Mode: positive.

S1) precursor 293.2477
67.055 438 C5H7+
69.070 84 C5H9+
80.948 76
81.070 584 C6H9+
83.086 59 C6H11+
90.977 999
93.070 60 C7H9+
95.086 631 C7H11+
109.101 277 C8H13+
121.101 92 C9H13+
123.117 186 C9H15+
135.117 74 C10H15+
137.133 84 C10H17+
158.964 374
184.889 124
226.951 72
243.211 70 C18H27+
293.248 95 C19H33O2+ (precursor)
ID: The ion is C19H33O2+. Confidence 1.00. Retention time: 369 s.

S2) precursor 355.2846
67.055 581 C5H7+
69.070 360 C5H9+
81.070 999 C6H9+
83.086 306 C6H11+
93.070 277 C7H9+
95.086 856 C7H11+
97.101 262 C7H13+
107.086 210 C8H11+
109.101 587 C8H13+
121.101 375 C9H13+
123.117 369 C9H15+
133.102 300 C10H13+
135.117 229 C10H15+
147.117 215 C11H15+
161.133 284 C12H17+
245.227 624 C18H29+
263.237 600 C18H31O+
337.274 458 C21H37O3+
ID: C21H39O4+; most likely C21H38O4 as [M+H]+. No structure assigned. Confidence 0.97. Retention time: 371 s.

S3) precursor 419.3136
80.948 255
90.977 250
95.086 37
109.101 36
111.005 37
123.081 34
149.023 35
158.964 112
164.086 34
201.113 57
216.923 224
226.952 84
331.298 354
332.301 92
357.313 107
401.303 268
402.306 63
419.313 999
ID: C24H44NaO4+; most likely C24H44O4 as [M+Na]+. No structure assigned. Retention time: 372 s.

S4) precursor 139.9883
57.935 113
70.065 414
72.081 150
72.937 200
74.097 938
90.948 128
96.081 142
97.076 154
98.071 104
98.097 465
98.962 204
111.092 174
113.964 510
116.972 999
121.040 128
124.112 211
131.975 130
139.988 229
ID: Likely inorganic or metal-containing ion. A better scan would help confirm this. Confidence 0.78. Retention time: 374 s.

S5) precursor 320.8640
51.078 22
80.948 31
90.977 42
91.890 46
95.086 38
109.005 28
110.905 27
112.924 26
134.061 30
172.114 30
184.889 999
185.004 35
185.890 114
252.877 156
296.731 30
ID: Likely inorganic or metal-containing ion. Confidence 0.80. Retention time: 374 s.

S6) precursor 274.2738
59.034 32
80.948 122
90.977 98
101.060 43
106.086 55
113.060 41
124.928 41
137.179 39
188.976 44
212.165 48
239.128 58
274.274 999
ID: The ion is C16H36NO2+. A better scan would help confirm this. Retention time: 375 s.

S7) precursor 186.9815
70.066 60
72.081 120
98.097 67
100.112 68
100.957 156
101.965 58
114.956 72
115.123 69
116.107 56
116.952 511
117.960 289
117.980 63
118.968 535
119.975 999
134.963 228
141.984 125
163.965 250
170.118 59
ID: Likely inorganic or metal-containing ion. Confidence 0.80. Retention time: 375 s.

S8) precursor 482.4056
89.060 999
90.063 48
90.977 20
133.086 618
134.090 32
177.112 152
195.123 38
239.149 29
283.175 484 C12H27O7+
284.179 81
ID: C25H56NO7+; most likely C25H52O7 as [M+NH4]+. No structure assigned. Confidence 0.89. Retention time: 375 s.
Ranked candidates for C25H52O7 [M+NH4]+: 27% CCCCCCCCCCCCCOCCOCCOCCOCCOCCOCCO | 8% CCCCCCCCCCCC(C)OCCOCCOCCOCCOCCOCCO (in silico) | 65% other

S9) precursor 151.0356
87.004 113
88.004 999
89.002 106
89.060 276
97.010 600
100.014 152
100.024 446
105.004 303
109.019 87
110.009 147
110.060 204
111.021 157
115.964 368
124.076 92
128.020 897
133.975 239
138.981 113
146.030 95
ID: Probably not a sample metabolite as such: magnesium adduct ion, MgC5H7N2O2+. A better scan would help confirm this. Confidence 0.80. Retention time: 376 s.

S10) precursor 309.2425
55.018 342 C3H3O+
55.055 192 C4H7+
67.055 205 C5H7+
69.070 184 C5H9+
81.070 259 C6H9+
83.086 295 C6H11+
85.065 198 C5H9O+
90.977 823
95.085 234 C7H11+
109.101 479 C8H13+
111.081 999 C7H11O+
121.101 186 C9H13+
123.117 170 C9H15+
133.101 235 C10H13+
147.117 181 C11H15+
149.133 200 C11H17+
184.889 376
277.216 596 C18H29O2+
ID: C19H33O3+; most likely C19H32O3 as [M+H]+. No structure assigned. Likely class: Fatty Acyls. Confidence 0.96. Retention time: 377 s.
Ranked candidates for C19H32O3 [M+H]+: 10% CCCCCCC1C=CC(=O)C1CCCCCCC(=O)OC | 90% other

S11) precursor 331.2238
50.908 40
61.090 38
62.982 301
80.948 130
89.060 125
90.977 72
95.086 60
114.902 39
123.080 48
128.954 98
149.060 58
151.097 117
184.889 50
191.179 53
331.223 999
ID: The ion is C19H32NaO3+. This ion alone may not settle the call. Retention time: 377 s.

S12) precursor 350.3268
57.070 34
69.070 28
71.086 41 C5H11+
81.070 27
83.086 34
85.065 27
89.060 789
90.063 26
95.086 81 C7H11+
107.070 33
109.101 186 C8H13+
123.117 38
133.086 134
137.133 22
151.097 999 C6H15O4+
151.149 58 C11H19+
152.100 67
ID: Tentatively 2-[2-(2-tridecoxyethoxy)ethoxy]ethanol, CCCCCCCCCCCCCOCCOCCOCCO or a related isomer (C19H40O4, [M+NH4]+). Likely class: Organooxygen compounds. Confidence 0.51. Retention time: 378 s.
Ranked candidates for C19H40O4 [M+NH4]+: 38% 2-[2-(2-tridecoxyethoxy)ethoxy]ethanol, CCCCCCCCCCCCCOCCOCCOCCO | 5% 2-[2-(2-tridecan-2-yloxyethoxy)ethoxy]ethanol, CCCCCCCCCCCC(C)OCCOCCOCCO | 4% 2-[2-[2-(11-methyldodecoxy)ethoxy]ethoxy]ethanol, CC(C)CCCCCCCCCCOCCOCCOCCO | 53% other

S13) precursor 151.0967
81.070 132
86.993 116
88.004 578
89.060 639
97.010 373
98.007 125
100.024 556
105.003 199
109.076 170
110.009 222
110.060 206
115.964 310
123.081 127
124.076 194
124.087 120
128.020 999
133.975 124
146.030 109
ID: The ion is C6H15O4+. Much of the strong signal is not assigned to this ion. Retention time: 378 s.

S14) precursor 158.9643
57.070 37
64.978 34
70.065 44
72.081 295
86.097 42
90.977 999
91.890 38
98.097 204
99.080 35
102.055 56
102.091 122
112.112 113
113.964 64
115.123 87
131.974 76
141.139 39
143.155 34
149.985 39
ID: Likely inorganic or metal-containing ion. A better scan would help confirm this. Confidence 0.78. Retention time: 378 s.

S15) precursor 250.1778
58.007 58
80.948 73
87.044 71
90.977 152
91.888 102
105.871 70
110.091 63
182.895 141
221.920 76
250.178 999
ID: The ion is C13H25NNaO2+. This ion alone may not settle the call. Retention time: 381 s.

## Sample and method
Organism or sample type: Mus musculus
Mass spectrometer: Q Exactive
This injection: material: feces; treatment: mono-colonized with Bacteroides ovatus
Data set: Mono-Colonized GF Reporter Mice
Keywords: Germ-free, Mouse
Repository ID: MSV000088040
